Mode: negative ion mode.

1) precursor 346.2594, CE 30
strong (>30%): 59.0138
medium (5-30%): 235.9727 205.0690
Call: Composition C18H36NO5-; not identified further. Retention time: 1290 s.
Peak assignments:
59.0138 C2H3O2-

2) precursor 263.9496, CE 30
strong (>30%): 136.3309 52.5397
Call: Reads as inorganic or metal-containing ion. This scan alone may not settle the call. Retention time: 1290 s.

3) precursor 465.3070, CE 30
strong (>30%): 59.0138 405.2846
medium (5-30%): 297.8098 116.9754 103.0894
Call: Formula candidates: C23H45O9- (score 0.26, explains 55%). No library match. Retention time: 1291 s.

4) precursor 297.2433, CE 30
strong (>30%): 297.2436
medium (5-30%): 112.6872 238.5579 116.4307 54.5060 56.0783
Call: Composition C18H33O3-; not identified further. This scan alone may not settle the call. Retention time: 1291 s.

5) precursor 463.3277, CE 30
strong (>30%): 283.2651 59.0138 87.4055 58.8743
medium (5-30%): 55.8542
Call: Tentative composition C24H47O8-. This scan alone may not settle the call. Retention time: 1291 s.
Peak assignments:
59.0138 C2H3O2-
283.2651 C18H35O2-

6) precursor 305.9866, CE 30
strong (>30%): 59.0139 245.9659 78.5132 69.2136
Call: Reads as inorganic or metal-containing ion. This scan alone may not settle the call. Retention time: 1292 s.

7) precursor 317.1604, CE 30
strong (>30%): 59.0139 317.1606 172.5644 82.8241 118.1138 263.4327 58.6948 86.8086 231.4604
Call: Tentative composition C15H25O7-. This scan alone may not settle the call. Some main peaks are unassigned, so the spectrum may be mixed. Retention time: 1292 s.

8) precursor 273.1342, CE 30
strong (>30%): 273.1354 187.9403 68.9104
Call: Tentative composition C13H21O6-. This scan alone may not settle the call. Retention time: 1293 s.

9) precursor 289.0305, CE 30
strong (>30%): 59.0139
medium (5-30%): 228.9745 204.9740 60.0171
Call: No confident formula. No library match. The spectrum may be mixed. Retention time: 1293 s.

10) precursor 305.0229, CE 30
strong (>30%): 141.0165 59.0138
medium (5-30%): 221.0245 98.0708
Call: Probably not a sample metabolite as such: salt cluster ion, C8H12O8Na3-. This scan alone may not settle the call. The spectrum may be mixed. Retention time: 1293 s.

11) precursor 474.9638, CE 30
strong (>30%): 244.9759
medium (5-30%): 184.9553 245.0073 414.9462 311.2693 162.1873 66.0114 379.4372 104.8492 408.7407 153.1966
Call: Reads as inorganic or metal-containing ion. This scan alone may not settle the call. Retention time: 1294 s.

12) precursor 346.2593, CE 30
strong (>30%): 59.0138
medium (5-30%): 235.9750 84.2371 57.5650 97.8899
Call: Composition C18H36NO5-; not identified further. Retention time: 1295 s.
Peak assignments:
59.0138 C2H3O2-

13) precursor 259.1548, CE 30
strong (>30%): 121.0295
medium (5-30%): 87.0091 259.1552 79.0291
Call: Tentative composition C13H23O5-. The spectrum may be mixed. Retention time: 1297 s.
Peak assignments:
87.0091 C3H3O3-
121.0295 C7H5O2-
259.1552 C13H23O5- precursor

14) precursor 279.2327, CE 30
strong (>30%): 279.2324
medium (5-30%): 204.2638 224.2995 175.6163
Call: Composition C18H31O2-; not identified further. This scan alone may not settle the call. Retention time: 1297 s.

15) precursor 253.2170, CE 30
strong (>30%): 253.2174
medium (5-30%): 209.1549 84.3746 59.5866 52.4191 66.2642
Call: Composition C16H29O2-; not identified further. This scan alone may not settle the call. Retention time: 1297 s.

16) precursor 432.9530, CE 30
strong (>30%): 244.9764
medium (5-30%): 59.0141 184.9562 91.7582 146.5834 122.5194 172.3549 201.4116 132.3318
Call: Reads as inorganic or metal-containing ion. Retention time: 1297 s.

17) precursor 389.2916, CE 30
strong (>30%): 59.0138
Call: Composition C21H41O6-; not identified further. This scan alone may not settle the call. The spectrum may be mixed. Retention time: 1297 s.
Peak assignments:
59.0138 C2H3O2-

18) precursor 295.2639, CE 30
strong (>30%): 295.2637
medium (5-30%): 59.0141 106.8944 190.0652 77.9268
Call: Composition C19H35O2-; not identified further. This scan alone may not settle the call. Retention time: 1298 s.

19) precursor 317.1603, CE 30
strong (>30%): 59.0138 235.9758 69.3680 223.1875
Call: Tentative composition C15H25O7-. This scan alone may not settle the call. Some main peaks are unassigned, so the spectrum may be mixed. Retention time: 1298 s.

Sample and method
Sample origin: Caenorhabditis elegans
Mass spectrometer: Thermo Orbitrap ID-X Tribrid
Preparation in this study: ~5,000 day 1 adult worms, Folch extraction with LipidSplash standards; reversed phase C18 UHPLC (Accucore), Orbitrap ID-X, positive and negative ESI, data-dependent MS2.
Run details: material: whole worms (day 1 adults); method: negative mode lipidomics, C18; genotype: wild type; time: day 1 adult; medium: NGM plates with OP50, 51 mM NaCl
Project: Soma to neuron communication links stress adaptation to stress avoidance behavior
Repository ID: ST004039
